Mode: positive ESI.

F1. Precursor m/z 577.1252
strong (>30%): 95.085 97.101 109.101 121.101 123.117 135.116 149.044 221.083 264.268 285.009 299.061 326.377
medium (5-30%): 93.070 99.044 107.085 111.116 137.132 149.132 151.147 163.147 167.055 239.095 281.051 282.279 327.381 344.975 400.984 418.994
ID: By mass alone: 163.147 C12H19+, 151.147 C11H19+, 149.132 C11H17+, 137.132 C10H17+, 135.116 C10H15+, 123.117 C9H15+, 121.101 C9H13+, 111.116 C8H15+, 109.101 C8H13+, 107.085 C8H11+, 97.101 C7H13+, 95.085 C7H11+, 93.070 C7H9+. Retention time: 59.4 min.

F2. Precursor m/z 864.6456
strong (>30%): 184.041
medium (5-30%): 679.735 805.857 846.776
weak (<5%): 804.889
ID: Tentative composition C50H91NO8P+. Retention time: 61.3 min.

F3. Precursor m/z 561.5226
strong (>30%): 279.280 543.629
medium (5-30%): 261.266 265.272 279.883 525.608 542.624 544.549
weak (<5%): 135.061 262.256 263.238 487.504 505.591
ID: Tentative composition C37H69O3+. This scan alone may not settle the call. Much of the strong signal is not assigned to this ion. Retention time: 59.0 min.

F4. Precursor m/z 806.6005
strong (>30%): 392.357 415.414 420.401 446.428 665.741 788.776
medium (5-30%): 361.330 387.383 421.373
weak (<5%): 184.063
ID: Tentative composition C47H85NO7P+. This scan alone may not settle the call. Retention time: 62.2 min.

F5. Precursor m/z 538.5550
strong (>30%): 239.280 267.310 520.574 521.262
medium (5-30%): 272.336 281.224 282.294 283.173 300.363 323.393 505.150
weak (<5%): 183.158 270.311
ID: Ion formula C35H72NO2+; adduct and structure open. This scan alone may not settle the call. Much of the strong signal is not assigned to this ion. Retention time: 61.1 min.

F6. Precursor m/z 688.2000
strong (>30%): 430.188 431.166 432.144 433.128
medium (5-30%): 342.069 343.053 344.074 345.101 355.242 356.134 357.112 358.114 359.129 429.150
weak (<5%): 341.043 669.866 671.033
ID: Candidate ion formulas, none certain: C36H34NO13+, score 0.10. Retention time: 61.6 min.

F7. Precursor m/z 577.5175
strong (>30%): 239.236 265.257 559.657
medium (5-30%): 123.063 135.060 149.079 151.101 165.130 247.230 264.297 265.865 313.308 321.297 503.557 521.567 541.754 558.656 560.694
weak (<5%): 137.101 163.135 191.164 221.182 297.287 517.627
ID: Tentative composition C37H69O4+. Retention time: 61.9 min.

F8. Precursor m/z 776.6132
strong (>30%): 184.043 392.331 [C28H42N+] 652.707
medium (5-30%): 184.942 385.319 591.662 758.732
weak (<5%): 390.322 [C21H44NO5+] 653.413 758.018
ID: Tentative composition C43H87NO8P+. This scan alone may not settle the call. (p = 0.79). Retention time: 61.8 min.

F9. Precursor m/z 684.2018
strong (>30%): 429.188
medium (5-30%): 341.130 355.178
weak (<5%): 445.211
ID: Likely siloxane background ion. This scan alone may not settle the call. (p = 0.93). Retention time: 61.5 min.

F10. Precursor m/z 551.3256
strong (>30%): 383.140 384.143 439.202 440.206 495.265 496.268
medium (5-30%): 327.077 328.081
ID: Candidate ion formulas, none certain: C27H53O7P2+, score 0.15. Mass differences fit C4H8 to 495.265. Retention time: 59.7 min.

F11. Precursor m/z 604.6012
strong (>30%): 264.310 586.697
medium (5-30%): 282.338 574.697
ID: Ion formula C40H78NO2+; adduct and structure open. This scan alone may not settle the call. Much of the strong signal is not assigned to this ion. Retention time: 62.0 min.

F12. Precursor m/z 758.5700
strong (>30%): 184.073 [C5H15NO4P+] 294.315 [C20H40N+]
medium (5-30%): 617.548 [C40H73O4+]
ID: Tentative composition C42H81NO8P+. This scan alone may not settle the call. (p = 0.67). Retention time: 59.0 min.

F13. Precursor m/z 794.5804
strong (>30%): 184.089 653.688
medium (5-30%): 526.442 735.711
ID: Tentative composition C44H86KNO6P+. Another ion of the same compound would help confirm this. Much of the strong signal is not assigned to this ion. Retention time: 59.7 min.

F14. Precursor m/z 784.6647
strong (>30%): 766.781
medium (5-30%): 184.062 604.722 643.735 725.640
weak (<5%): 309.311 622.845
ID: Tentative composition C46H90NO8+. Another ion of the same compound would help confirm this. Much of the strong signal is not assigned to this ion. Retention time: 61.9 min.

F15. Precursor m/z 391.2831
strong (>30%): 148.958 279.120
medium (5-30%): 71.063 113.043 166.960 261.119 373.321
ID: Tentative composition C24H39O4+. This scan alone may not settle the call. Much of the strong signal is not assigned to this ion. Retention time: 60.5 min.

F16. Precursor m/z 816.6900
strong (>30%): 184.037 [C4H11NO5P+] 185.003 798.791
medium (5-30%): 185.991
weak (<5%): 631.643 757.750
ID: Tentatively the lipid SM 41:2;O2 (C46H91N2O6P, [M+NH4]+). This scan alone may not settle the call. (p = 0.61). Retention time: 62.3 min.

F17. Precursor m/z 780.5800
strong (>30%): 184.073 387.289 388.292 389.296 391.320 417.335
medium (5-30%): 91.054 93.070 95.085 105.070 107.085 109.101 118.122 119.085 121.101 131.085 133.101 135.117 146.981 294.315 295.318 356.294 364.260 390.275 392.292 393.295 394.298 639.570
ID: By mass alone: 135.117 C10H15+, 133.101 C10H13+, 131.085 C10H11+, 121.101 C9H13+, 119.085 C9H11+, 118.122 C6H16NO+, 109.101 C8H13+, 107.085 C8H11+, 105.070 C8H9+, 95.085 C7H11+, 93.070 C7H9+, 91.054 C7H7+. Retention time: 60.7 min.

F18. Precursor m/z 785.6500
strong (>30%): 184.036 [C4H11NO5P+]
medium (5-30%): 726.685 767.760
ID: Ion C45H90N2O6P+, likely [M+H]+ of C45H89N2O6P; structure open. (p = 0.84). Retention time: 59.2 min.

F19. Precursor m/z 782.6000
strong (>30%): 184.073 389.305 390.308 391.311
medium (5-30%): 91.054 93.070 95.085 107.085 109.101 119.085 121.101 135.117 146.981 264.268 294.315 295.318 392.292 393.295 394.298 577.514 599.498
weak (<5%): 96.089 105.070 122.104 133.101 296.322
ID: By mass alone: 135.117 C10H15+, 121.101 C9H13+, 119.085 C9H11+, 109.101 C8H13+, 107.085 C8H11+, 95.085 C7H11+, 93.070 C7H9+, 91.054 C7H7+. Retention time: 61.4 min.

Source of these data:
Organism: Homo sapiens
MS platform: LTQ Orbitrap Velos
Study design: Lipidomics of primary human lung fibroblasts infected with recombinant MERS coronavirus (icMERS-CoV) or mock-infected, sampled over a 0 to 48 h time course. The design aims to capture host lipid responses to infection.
Sample: method: lipidomics LC-MS/MS, HSST3 column, positive mode; time: 24 h; material: primary lung fibroblasts; treatment: icMERS-CoV infection
Study: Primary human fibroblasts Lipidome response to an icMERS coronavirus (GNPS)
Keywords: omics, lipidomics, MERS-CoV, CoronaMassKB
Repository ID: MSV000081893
